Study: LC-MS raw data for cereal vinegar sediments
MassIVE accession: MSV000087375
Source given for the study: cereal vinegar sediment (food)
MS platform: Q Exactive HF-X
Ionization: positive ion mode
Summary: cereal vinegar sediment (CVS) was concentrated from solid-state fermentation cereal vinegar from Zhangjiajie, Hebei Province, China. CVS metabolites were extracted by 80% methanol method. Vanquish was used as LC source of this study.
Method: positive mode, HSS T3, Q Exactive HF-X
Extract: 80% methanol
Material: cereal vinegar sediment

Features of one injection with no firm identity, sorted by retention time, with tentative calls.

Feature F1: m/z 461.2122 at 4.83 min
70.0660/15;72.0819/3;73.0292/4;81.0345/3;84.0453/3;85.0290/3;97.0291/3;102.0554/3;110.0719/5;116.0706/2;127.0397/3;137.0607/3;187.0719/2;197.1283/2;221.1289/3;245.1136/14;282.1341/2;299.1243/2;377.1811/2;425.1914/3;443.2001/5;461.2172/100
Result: Fragments with one fitting formula: 137.0607 C8H9O2+, 127.0397 C6H7O3+, 116.0706 C5H10NO2+, 110.0719 C5H8N3+, 102.0554 C4H8NO2+, 97.0291 C5H5O2+, 85.0290 C4H5O2+, 84.0453 C4H6NO+, 73.0292 C3H5O2+, 70.0660 C4H8N+. No formula scored well. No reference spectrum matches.

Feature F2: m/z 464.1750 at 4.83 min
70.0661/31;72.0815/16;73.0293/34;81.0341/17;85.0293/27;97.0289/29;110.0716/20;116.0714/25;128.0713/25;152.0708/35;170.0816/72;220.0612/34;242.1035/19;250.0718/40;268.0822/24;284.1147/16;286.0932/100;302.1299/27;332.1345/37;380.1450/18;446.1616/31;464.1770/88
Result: Neutral losses: C5H8O4 to 332.1345. Fragments with one fitting formula: 170.0816 C8H12NO3+, 128.0713 C6H10NO2+, 116.0714 C5H10NO2+, 110.0716 C5H8N3+, 97.0289 C5H5O2+, 85.0293 C4H5O2+, 81.0341 C5H5O+, 73.0293 C3H5O2+, 72.0815 C4H10N+. No formula scored well. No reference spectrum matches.

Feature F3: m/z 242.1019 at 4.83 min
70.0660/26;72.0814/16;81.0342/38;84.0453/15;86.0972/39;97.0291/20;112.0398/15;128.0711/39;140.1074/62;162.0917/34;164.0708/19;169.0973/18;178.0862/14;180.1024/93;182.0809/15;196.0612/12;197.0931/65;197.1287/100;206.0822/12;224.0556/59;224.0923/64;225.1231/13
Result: Neutral losses: H2O to 224.0923, C2H6O to 196.0612, C2H4O2 to 182.0809, CH2O2 + H2O to 178.0862. Fragments with one fitting formula: 162.0917 C10H12NO+, 140.1074 C8H14NO+, 128.0711 C6H10NO2+, 112.0398 C5H6NO2+, 97.0291 C5H5O2+, 86.0972 C5H12N+, 84.0453 C4H6NO+, 81.0342 C5H5O+, 72.0814 C4H10N+, 70.0660 C4H8N+. No formula scored well. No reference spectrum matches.

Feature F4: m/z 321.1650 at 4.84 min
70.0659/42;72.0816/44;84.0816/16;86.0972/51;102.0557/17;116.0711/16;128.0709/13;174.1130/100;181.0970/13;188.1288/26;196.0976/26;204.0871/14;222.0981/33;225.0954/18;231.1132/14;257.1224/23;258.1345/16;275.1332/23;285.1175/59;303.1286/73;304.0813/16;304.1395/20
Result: Neutral losses: NH3 to 304.1395. Fragments with one fitting formula: 174.1130 C8H16NO3+, 128.0709 C6H10NO2+, 116.0711 C5H10NO2+, 102.0557 C4H8NO2+, 86.0972 C5H12N+, 84.0816 C5H10N+, 72.0816 C4H10N+, 70.0659 C4H8N+. No formula scored well. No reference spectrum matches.

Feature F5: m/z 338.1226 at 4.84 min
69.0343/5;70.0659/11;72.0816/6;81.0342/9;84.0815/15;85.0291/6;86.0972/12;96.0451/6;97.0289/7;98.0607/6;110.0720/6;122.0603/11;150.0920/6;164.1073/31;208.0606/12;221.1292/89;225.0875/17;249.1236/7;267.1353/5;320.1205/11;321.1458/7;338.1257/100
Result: Fragments with one fitting formula: 164.1073 C10H14NO+, 150.0920 C9H12NO+, 122.0603 C7H8NO+, 110.0720 C5H8N3+, 98.0607 C5H8NO+, 97.0289 C5H5O2+, 96.0451 C5H6NO+, 86.0972 C5H12N+, 85.0291 C4H5O2+, 84.0815 C5H10N+, 81.0342 C5H5O+, 72.0816 C4H10N+, 70.0659 C4H8N+, 69.0343 C4H5O+. No formula scored well. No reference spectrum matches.

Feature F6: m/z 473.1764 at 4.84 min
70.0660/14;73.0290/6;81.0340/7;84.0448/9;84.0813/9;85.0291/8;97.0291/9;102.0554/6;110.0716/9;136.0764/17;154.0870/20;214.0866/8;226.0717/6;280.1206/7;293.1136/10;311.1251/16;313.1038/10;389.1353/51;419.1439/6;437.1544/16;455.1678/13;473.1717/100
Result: Neutral losses: H2O to 455.1678, C6H10O5 to 311.1251, C6H12O6 to 293.1136. Fragments with one fitting formula: 154.0870 C8H12NO2+, 136.0764 C8H10NO+, 110.0716 C5H8N3+, 102.0554 C4H8NO2+, 97.0291 C5H5O2+, 85.0291 C4H5O2+, 84.0813 C5H10N+, 84.0448 C4H6NO+, 81.0340 C5H5O+, 73.0290 C3H5O2+, 70.0660 C4H8N+. No formula scored well. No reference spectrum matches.

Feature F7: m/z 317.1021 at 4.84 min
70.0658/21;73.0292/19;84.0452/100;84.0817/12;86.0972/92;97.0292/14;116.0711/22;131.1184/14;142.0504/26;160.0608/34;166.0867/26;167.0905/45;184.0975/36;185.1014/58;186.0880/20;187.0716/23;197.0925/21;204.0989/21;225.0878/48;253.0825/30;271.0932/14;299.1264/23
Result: Fragments with one fitting formula: 142.0504 C6H8NO3+, 131.1184 C6H15N2O+, 116.0711 C5H10NO2+, 97.0292 C5H5O2+, 86.0972 C5H12N+, 84.0817 C5H10N+, 84.0452 C4H6NO+, 73.0292 C3H5O2+, 70.0658 C4H8N+. No formula scored well. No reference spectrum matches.

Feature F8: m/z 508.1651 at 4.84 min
69.0342/13 C4H5O+;70.0659/14;73.0291/23 C3H5O2+;81.0344/12 C5H5O+;84.0450/12;85.0290/18 C4H5O2+;86.0972/54;97.0292/49 C5H5O2+;110.0717/11;112.0399/23;130.0503/100;142.0506/14;148.0605/20;152.0573/28;180.0661/21 C9H10NO3+;226.0717/100 C10H12NO5+;244.0818/37 C10H14NO6+;245.1135/10;261.1450/28;286.0929/15 C12H16NO7+;296.1003/91;490.1995/21
Result: Best ion formula, uncertain: C20H30NO14+.

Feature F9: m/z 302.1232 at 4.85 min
70.0659/45 C4H8N+;72.0815/12 C4H10N+;111.0447/13 C6H7O2+;114.0555/13 C5H8NO2+;116.0711/44 C5H10NO2+;127.0395/13 C6H7O3+;128.0711/55 C6H10NO2+;170.0817/11 C8H12NO3+;178.0867/30 C10H12NO2+;180.1024/11 C10H14NO2+;186.0760/11 C8H12NO4+;196.0969/16 C10H14NO3+;224.0923/57 C11H14NO4+ loss of C2H6O3;238.1177/15;242.1031/15 C11H16NO5+ loss of C2H4O2;256.1192/76 C12H18NO5+ loss of CH2O2;274.1293/42 C12H20NO6+ loss of CO;284.1128/96;284.1438/12;285.1097/13;285.1441/14;302.1259/100 C13H20NO7+ (precursor)
Result: Composition C13H20NO7+; not identified further. Class: Carboxylic acids and derivatives.

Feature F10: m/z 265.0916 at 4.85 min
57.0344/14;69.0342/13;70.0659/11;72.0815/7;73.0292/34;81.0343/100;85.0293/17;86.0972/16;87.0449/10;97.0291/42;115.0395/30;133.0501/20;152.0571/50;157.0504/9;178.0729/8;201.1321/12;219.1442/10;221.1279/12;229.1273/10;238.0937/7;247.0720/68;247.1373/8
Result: Neutral losses: C5H8O4 to 133.0501, C6H12O6 to 85.0293. Fragments with one fitting formula: 157.0504 C7H9O4+, 133.0501 C5H9O4+, 115.0395 C5H7O3+, 97.0291 C5H5O2+, 87.0449 C4H7O2+, 86.0972 C5H12N+, 85.0293 C4H5O2+, 81.0343 C5H5O+, 73.0292 C3H5O2+, 72.0815 C4H10N+, 70.0659 C4H8N+, 69.0342 C4H5O+. No formula scored well. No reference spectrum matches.

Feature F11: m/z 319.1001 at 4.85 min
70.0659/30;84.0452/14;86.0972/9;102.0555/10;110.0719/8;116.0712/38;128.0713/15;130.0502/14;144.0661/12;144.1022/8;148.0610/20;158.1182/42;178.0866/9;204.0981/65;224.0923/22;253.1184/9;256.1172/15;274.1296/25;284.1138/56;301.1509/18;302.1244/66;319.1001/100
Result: Fragments with one fitting formula: 148.0610 C5H10NO4+, 144.1022 C7H14NO2+, 144.0661 C6H10NO3+, 130.0502 C5H8NO3+, 128.0713 C6H10NO2+, 116.0712 C5H10NO2+, 110.0719 C5H8N3+, 102.0555 C4H8NO2+, 86.0972 C5H12N+, 84.0452 C4H6NO+, 70.0659 C4H8N+. No formula scored well. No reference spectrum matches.

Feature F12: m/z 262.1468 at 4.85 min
70.0659/7 C4H8N+;72.0815/9 C4H10N+;81.0343/7 C5H5O+;84.0814/6 C5H10N+;86.0972/100 C5H12N+;87.0448/6 C4H7O2+;87.1004/27;88.1037/7;97.0291/5 C5H5O2+;98.9759/7;118.0505/17 C4H8NO3+;130.0502/6 C5H8NO3+;132.1022/8 C6H14NO2+;140.1075/9 C8H14NO+;148.0605/5;150.0656/11;187.0284/18;200.1286/33 C10H18NO3+ loss of C2H6S;218.1395/30;228.1243/22;245.1244/6;246.1344/24
Result: Best ion formula, uncertain: C12H24NO3S+. The call may need more than this one scan.

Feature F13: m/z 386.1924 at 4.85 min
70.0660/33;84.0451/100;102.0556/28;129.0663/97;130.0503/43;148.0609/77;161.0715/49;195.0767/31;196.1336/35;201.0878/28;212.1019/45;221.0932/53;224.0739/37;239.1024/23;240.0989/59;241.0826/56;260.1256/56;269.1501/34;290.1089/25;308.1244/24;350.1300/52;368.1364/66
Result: Fragments with one fitting formula: 130.0503 C5H8NO3+, 129.0663 C5H9N2O2+, 102.0556 C4H8NO2+, 84.0451 C4H6NO+, 70.0660 C4H8N+. Candidate ion formulas, none certain: C17H28N3O7+ 0.15. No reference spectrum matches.

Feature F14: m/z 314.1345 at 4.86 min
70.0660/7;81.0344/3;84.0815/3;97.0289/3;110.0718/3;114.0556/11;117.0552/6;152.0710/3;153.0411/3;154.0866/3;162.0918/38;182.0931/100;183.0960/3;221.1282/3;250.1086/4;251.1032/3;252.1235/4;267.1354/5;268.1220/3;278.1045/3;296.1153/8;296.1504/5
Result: Neutral losses: C5H8O4 to 182.0931. Candidate ion formulas, none certain: C13H20N3O6+ 0.55. The first would be C13H19N3O6 as [M+H]+. Under C13H20N3O6+: fragment formulas: 182.0931 C8H12N3O2+, 162.0918 C10H12NO+, 117.0552 C5H9O3+, 114.0556 C5H8NO2+, 70.0660 C4H8N+. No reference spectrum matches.

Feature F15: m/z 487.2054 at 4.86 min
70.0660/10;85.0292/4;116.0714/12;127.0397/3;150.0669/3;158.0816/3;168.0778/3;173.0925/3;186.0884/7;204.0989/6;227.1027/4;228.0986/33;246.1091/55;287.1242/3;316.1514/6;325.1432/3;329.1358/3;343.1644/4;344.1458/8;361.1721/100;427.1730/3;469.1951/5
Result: Fragments with one fitting formula: 116.0714 C5H10NO2+, 70.0660 C4H8N+. No formula scored well. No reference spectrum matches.

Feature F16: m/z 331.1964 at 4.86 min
69.0343/4;70.0659/5 C4H8N+;81.0343/4;85.0292/19 C4H5O2+;86.0972/15 C5H12N+;97.0291/12 C5H5O2+;109.0289/3;127.0395/8 C6H7O3+;130.0505/12 C5H8NO3+;134.0605/36 C8H8NO+;145.0500/6 C6H9O4+;147.0769/27 C5H11N2O3+;152.0710/63 C8H10NO2+;157.1340/7 C8H17N2O+;170.0817/100 C8H12NO3+;185.1291/4;199.0723/4;201.0871/5 C8H13N2O4+;218.1144/16 C8H16N3O4+;285.1460/3;295.1313/3;313.1404/6
Result: Best ion formula, uncertain: C14H27N4O5+. Another ion of the same compound would help confirm this.

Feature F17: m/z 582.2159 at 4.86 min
84.0451/5 C4H6NO+;85.0289/3;97.0288/3;102.0556/10 C4H8NO2+;110.0719/100 C5H8N3+;126.0555/8 C6H8NO2+;156.0775/5 C6H10N3O2+;195.0877/4;213.0992/50 C8H13N4O3+;221.1042/15 C10H13N4O2+;239.1136/3;241.0821/5 C10H13N2O5+;249.0989/10;267.1094/10;324.1311/7;342.1404/7 C12H24NO10+;378.1421/5;461.1799/5;479.1903/18 C20H27N6O8+;507.1856/10 C21H27N6O9+ loss of C2H5NO2;564.2026/5;582.2166/25 C23H32N7O11+ (precursor)
Result: Best ion formula, uncertain: C23H32N7O11+.

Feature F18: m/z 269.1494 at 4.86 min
70.0659/3 C4H8N+;71.0694/1;84.0815/1;86.0972/1 C5H12N+;87.0447/1 C4H7O2+;88.0764/1;97.0291/1 C5H5O2+;110.0719/2;122.0606/1 C7H8NO+;137.1078/18 C8H13N2+;156.0773/13;166.0614/1;179.1183/1 C10H15N2O+ loss of C3H6O3;180.0638/2;183.0660/1;191.1184/2 C11H15N2O+ loss of C2H6O3;209.1291/2 C11H17N2O2+ loss of C2H4O2;251.1036/1;251.1428/1;252.0868/5;254.1259/1;269.1499/100 C13H21N2O4+ (precursor)
Result: Best ion formula, uncertain: C13H21N2O4+.

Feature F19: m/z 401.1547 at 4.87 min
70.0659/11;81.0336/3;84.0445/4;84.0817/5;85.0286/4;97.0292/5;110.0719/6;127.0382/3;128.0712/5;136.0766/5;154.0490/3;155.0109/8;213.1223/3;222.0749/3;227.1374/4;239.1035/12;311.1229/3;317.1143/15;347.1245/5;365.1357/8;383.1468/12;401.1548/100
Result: Neutral losses: H2O to 383.1468, 2 H2O to 365.1357, 3 H2O to 347.1245, C6H10O5 to 239.1035. Fragments with one fitting formula: 136.0766 C8H10NO+, 128.0712 C6H10NO2+, 110.0719 C5H8N3+, 97.0292 C5H5O2+, 85.0286 C4H5O2+, 84.0817 C5H10N+, 84.0445 C4H6NO+, 81.0336 C5H5O+, 70.0659 C4H8N+. Candidate ion formulas, none certain: C16H22N6NaO5+ 0.11. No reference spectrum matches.

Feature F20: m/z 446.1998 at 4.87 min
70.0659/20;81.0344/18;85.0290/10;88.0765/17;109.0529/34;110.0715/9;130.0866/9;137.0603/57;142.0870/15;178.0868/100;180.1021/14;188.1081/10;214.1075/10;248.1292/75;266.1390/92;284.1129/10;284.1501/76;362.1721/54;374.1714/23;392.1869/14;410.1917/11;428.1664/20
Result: Neutral losses: C6H12O6 to 266.1390. Fragments with one fitting formula: 142.0870 C7H12NO2+, 130.0866 C6H12NO2+, 110.0715 C5H8N3+, 88.0765 C4H10NO+, 85.0290 C4H5O2+, 81.0344 C5H5O+, 70.0659 C4H8N+. Candidate ion formulas, none certain: C24H32NO5S+ 0.19. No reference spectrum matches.

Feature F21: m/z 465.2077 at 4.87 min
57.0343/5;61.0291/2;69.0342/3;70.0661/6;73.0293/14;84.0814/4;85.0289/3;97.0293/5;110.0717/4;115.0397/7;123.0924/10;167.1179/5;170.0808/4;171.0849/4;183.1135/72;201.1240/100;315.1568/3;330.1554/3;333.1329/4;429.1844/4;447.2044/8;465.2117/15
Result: Fragments with one fitting formula: 123.0924 C7H11N2+, 115.0397 C5H7O3+, 97.0293 C5H5O2+, 57.0343 C3H5O+. No formula scored well. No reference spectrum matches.

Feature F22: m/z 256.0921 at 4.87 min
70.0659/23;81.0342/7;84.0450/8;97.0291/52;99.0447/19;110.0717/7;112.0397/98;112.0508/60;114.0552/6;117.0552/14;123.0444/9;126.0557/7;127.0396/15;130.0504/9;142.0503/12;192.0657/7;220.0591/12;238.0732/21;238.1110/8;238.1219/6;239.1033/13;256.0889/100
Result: Fragments with one fitting formula: 142.0503 C6H8NO3+, 130.0504 C5H8NO3+, 127.0396 C6H7O3+, 126.0557 C6H8NO2+, 123.0444 C7H7O2+, 117.0552 C5H9O3+, 114.0552 C5H8NO2+, 112.0508 C4H6N3O+, 112.0397 C5H6NO2+, 110.0717 C5H8N3+, 99.0447 C5H7O2+, 97.0291 C5H5O2+, 84.0450 C4H6NO+, 81.0342 C5H5O+, 70.0659 C4H8N+. Candidate ion formulas, none certain: C10H14N3O5+ 0.44. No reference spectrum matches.
